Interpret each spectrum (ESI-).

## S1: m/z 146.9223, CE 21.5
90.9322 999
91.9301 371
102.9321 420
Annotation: Reads as inorganic or metal-containing ion. This scan alone may not settle the call. RT 24.2 min.

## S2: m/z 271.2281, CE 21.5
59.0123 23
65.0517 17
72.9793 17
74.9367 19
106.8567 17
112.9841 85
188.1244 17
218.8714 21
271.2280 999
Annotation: Tentative composition C16H31O3-. RT 24.1 min.

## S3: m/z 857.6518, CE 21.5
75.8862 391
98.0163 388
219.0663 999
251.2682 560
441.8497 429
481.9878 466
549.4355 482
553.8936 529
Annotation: Tentative composition C52H89O9-. This scan alone may not settle the call. Some main peaks are unassigned, so the spectrum may be mixed. RT 24.2 min.

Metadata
Species: Solanum lycopersicum
Acquired on: Thermo Q Exactive Plus Orbitrap
Run details: extract: isopropanol/chloroform/methanol lipid extraction; strain: Moneymaker; treatment: control (no waterlogging); method: C30 reversed phase, negative mode; material: roots; chromatography: Reversed phase; Thermo Accucore C30 (150 x 2.1mm,2.6um)
Data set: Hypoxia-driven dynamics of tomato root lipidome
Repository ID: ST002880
